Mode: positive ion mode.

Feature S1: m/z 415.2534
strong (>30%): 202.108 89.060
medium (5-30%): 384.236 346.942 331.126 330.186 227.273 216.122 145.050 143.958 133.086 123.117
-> Ion formula C18H39O10+; adduct and structure open. Class: Organooxygen compounds. This scan alone may not settle the call. Retention 2.6 min.
Peak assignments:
m/z 89.060 C4H9O2+
m/z 123.117 C9H15+
m/z 133.086 C6H13O3+
m/z 145.050 C6H9O4+

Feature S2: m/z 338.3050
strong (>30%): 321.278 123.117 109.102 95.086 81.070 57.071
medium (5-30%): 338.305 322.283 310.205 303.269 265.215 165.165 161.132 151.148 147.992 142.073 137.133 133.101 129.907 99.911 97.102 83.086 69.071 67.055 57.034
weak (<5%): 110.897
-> Ion C21H40NO2+, likely [M+NH4]+ of C21H36O2; structure open. Retention 7.0 min.
Peak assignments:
m/z 57.034 C3H5O+
m/z 57.071 C4H9+
m/z 67.055 C5H7+
m/z 69.071 C5H9+
m/z 81.070 C6H9+
m/z 83.086 C6H11+
m/z 95.086 C7H11+
m/z 97.102 C7H13+
m/z 109.102 C8H13+
m/z 123.117 C9H15+
m/z 133.101 C10H13+
m/z 137.133 C10H17+
m/z 151.148 C11H19+
m/z 161.132 C12H17+
m/z 165.165 C12H21+
m/z 303.269 C21H35O+ (loss of H2O + NH3)
m/z 338.305 C21H40NO2+ (precursor)

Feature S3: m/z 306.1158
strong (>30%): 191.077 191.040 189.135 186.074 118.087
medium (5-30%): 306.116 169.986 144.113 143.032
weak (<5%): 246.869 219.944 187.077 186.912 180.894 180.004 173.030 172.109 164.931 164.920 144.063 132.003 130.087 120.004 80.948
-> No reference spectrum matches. Formula: undetermined. Fragments with one fitting formula: 144.113 C6H14N3O+, 118.087 C5H12NO2+. Retention 0.2 min.

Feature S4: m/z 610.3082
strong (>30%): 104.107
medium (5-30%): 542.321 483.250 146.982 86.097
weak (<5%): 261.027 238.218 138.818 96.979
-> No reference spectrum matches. Formula: undetermined. Fragments with one fitting formula: 104.107 C5H14NO+, 86.097 C5H12N+. Commonly read as 104.107 (choline), though other structures fit. Retention 6.0 min.

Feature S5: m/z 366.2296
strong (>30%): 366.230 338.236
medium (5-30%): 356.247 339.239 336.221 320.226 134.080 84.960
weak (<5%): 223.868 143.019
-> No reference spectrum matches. Formula: undetermined. Precursor loses CO to 338.236, CH2O to 336.221, CH2O2 to 320.226. Retention 7.8 min.

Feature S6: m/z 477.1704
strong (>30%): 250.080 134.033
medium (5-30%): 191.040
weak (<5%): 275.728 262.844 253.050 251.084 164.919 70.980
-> Ion C18H26N6NaO8+, likely [2M+Na]+ of C9H13N3O4; structure open. This ion alone may not settle the call. Retention 0.3 min.
Peak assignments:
m/z 134.033 C4H5N3NaO+

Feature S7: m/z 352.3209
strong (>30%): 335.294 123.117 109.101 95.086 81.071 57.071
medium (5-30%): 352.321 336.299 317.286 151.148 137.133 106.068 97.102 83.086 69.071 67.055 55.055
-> Ion C22H42NO2+, likely [M+NH4]+ of C22H38O2; structure open. Class: Fatty Acyls. Retention 7.3 min.
Peak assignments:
m/z 55.055 C4H7+
m/z 57.071 C4H9+
m/z 67.055 C5H7+
m/z 69.071 C5H9+
m/z 81.071 C6H9+
m/z 83.086 C6H11+
m/z 95.086 C7H11+
m/z 97.102 C7H13+
m/z 109.101 C8H13+
m/z 123.117 C9H15+
m/z 137.133 C10H17+
m/z 151.148 C11H19+
m/z 335.294 C22H39O2+ (loss of NH3)
m/z 352.321 C22H42NO2+ (precursor)

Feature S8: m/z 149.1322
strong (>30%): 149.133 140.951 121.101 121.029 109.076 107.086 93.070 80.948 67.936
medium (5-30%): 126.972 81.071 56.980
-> Tentative composition C11H17+. Retention 8.5 min.

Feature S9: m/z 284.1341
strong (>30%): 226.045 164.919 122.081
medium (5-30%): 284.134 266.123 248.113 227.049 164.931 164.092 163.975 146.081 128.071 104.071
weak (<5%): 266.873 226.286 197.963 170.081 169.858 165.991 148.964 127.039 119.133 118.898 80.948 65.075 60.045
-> Tentative composition C10H22NO8+. This ion alone may not settle the call. Some main peaks are unassigned, so the spectrum may be mixed. Retention 0.3 min.

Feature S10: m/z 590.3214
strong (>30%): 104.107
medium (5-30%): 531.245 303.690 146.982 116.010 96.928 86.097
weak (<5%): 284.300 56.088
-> A weak lead: LPC 22:6, C30H50NO7P, [M+Na]+. Retention 6.1 min.
Peak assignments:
m/z 86.097 C5H12N+
m/z 104.107 C5H14NO+
m/z 146.982 C2H5NaO4P+

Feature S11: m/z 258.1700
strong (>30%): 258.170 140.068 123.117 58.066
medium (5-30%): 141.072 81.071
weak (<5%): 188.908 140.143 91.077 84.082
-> Ion C13H24NO4+, likely [M+H]+ of C13H23NO4; structure open. Retention 0.8 min.
Peak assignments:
m/z 58.066 C3H8N+
m/z 81.071 C6H9+
m/z 84.082 C5H10N+
m/z 123.117 C9H15+
m/z 140.143 C9H18N+
m/z 258.170 C13H24NO4+ (precursor)
Chance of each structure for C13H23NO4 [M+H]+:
4-oxo-4-(2,2,6,6-tetramethylpiperidin-4-yl)oxybutanoic acid, CC1(C)CC(OC(=O)CCC(=O)O)CC(C)(C)N1 45%
COC(=O)CC(=O)OC1CC(C)(C)NC(C)(C)C1 8%
not listed 47%

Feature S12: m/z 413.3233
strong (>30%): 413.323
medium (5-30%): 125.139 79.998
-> Ion formula C22H46NaO5+; adduct and structure open. This ion alone may not settle the call. Retention 7.8 min.

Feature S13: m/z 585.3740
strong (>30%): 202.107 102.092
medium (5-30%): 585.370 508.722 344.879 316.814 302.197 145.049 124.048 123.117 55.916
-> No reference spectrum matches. Formula: undetermined. Fragments with one fitting formula: 123.117 C9H15+, 102.092 C5H12NO+. Retention 2.3 min.

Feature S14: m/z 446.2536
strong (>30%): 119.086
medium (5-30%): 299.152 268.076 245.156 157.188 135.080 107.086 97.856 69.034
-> Ion C25H36NO6+, likely [M+NH4]+ of C25H32O6; structure open. Retention 5.6 min.
Peak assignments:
m/z 69.034 C4H5O+
m/z 107.086 C8H11+
m/z 119.086 C9H11+
m/z 135.080 C9H11O+
Chance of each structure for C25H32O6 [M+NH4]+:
Cc1ccc(C2OC(C(O)CO)C3OC(c4ccc(C)c(C)c4)OC(C)C3O2)cc1C 13%
Cc1ccc(C2OC3COC(c4ccc(C(C)C)cc4)OC3C(C(O)CO)O2)cc1C 9%
Cc1ccc(C2OCC3OC(c4ccc(C(C)C)cc4)OC(C(O)CO)C3O2)cc1C 5%
not listed 73%

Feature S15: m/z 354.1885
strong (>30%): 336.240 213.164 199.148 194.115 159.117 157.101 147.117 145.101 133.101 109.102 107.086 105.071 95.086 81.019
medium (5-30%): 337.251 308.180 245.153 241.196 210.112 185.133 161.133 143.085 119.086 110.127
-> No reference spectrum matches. Formula: undetermined. Fragments with one fitting formula: 157.101 C12H13+, 147.117 C11H15+, 145.101 C11H13+, 119.086 C9H11+, 109.102 C8H13+, 107.086 C8H11+, 105.071 C8H9+, 95.086 C7H11+. Retention 4.9 min.

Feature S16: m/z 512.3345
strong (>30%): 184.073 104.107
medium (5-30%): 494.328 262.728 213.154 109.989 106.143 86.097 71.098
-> A weak lead: LPC 16:0;O, C24H50NO8P, [M+H]+. Retention 4.8 min.
Peak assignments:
m/z 86.097 C5H12N+
m/z 104.107 C5H14NO+
m/z 184.073 C5H15NO4P+

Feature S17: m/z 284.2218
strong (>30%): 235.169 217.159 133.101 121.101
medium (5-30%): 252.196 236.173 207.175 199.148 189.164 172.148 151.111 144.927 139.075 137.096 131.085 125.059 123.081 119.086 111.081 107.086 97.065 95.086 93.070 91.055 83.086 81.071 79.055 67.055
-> Ion C16H30NO3+, likely [M+NH4]+ of C16H26O3; structure open. Retention 5.5 min.
Peak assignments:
m/z 67.055 C5H7+
m/z 79.055 C6H7+
m/z 81.071 C6H9+
m/z 83.086 C6H11+
m/z 91.055 C7H7+
m/z 93.070 C7H9+
m/z 95.086 C7H11+
m/z 97.065 C6H9O+
m/z 107.086 C8H11+
m/z 111.081 C7H11O+
m/z 119.086 C9H11+
m/z 121.101 C9H13+
m/z 123.081 C8H11O+
m/z 125.059 C7H9O2+
m/z 131.085 C10H11+
m/z 133.101 C10H13+
m/z 137.096 C9H13O+
m/z 139.075 C8H11O2+
m/z 151.111 C10H15O+
m/z 189.164 C14H21+ (loss of C2H9NO3)
m/z 199.148 C15H19+ (loss of CH11NO3)
m/z 207.175 C14H23O+ (loss of C2H7NO2)
m/z 217.159 C15H21O+ (loss of CH9NO2)
m/z 235.169 C15H23O2+ (loss of CH7NO)
m/z 252.196 C15H26NO2+ (loss of CH4O)

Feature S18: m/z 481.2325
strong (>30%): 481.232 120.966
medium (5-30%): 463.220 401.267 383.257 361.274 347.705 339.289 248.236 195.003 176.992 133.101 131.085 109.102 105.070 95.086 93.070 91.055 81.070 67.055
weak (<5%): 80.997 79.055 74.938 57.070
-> Ion formula C23H39NaO7P+; adduct and structure open. Class: Glycerophospholipids. Retention 6.4 min.
Peak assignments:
m/z 57.070 C4H9+
m/z 67.055 C5H7+
m/z 79.055 C6H7+
m/z 80.997 C4HO2+
m/z 81.070 C6H9+
m/z 91.055 C7H7+
m/z 93.070 C7H9+
m/z 95.086 C7H11+
m/z 105.070 C8H9+
m/z 109.102 C8H13+
m/z 131.085 C10H11+
m/z 133.101 C10H13+
m/z 176.992 C3H7NaO5P+
m/z 195.003 C3H9NaO6P+
m/z 383.257 C23H36NaO3+ (loss of H3PO4)
m/z 401.267 C23H38NaO4+ (loss of HPO3)
m/z 481.232 C23H39NaO7P+ (precursor)

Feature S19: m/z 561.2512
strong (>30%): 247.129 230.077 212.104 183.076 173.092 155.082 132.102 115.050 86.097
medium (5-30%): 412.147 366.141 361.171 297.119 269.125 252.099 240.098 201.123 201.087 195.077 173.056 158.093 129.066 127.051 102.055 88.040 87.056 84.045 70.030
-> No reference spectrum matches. Candidate ion formulas, none certain: C22H37N6O11+ 0.19. Fragments with one fitting formula: 173.056 C6H9N2O4+, 158.093 C6H12N3O2+, 155.082 C7H11N2O2+, 132.102 C6H14NO2+, 127.051 C5H7N2O2+, 115.050 C4H7N2O2+, 102.055 C4H8NO2+, 88.040 C3H6NO2+, 87.056 C3H7N2O+, 86.097 C5H12N+, 84.045 C4H6NO+. Commonly read as 86.097 (leucine or isoleucine immonium), though other structures fit. Retention 3.2 min.

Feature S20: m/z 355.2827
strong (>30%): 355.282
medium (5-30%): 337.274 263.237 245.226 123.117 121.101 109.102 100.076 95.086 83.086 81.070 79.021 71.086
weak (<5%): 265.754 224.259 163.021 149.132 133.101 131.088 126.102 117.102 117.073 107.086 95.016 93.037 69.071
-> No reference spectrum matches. Formula: undetermined. Precursor loses H2O to 337.274. Fragments with one fitting formula: 149.132 C11H17+, 133.101 C10H13+, 123.117 C9H15+, 121.101 C9H13+, 117.102 C5H13N2O+, 109.102 C8H13+, 107.086 C8H11+, 100.076 C5H10NO+, 95.086 C7H11+, 83.086 C6H11+, 81.070 C6H9+, 71.086 C5H11+. Retention 7.4 min.

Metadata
Sample origin: Rattus norvegicus
MS platform: Q Exactive
Time: time point 4
Method: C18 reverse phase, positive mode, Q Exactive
Latitude and longitude as deposited: 42.06 N, 87.67 W
Extract: methanol-water methanol-water (4:1)
Sleep: ad libitum
Treatment: control diet
Strain: Sprague Dawley
Material: blood plasma
Data set: ONR Primary - Stool and Plasma
Repository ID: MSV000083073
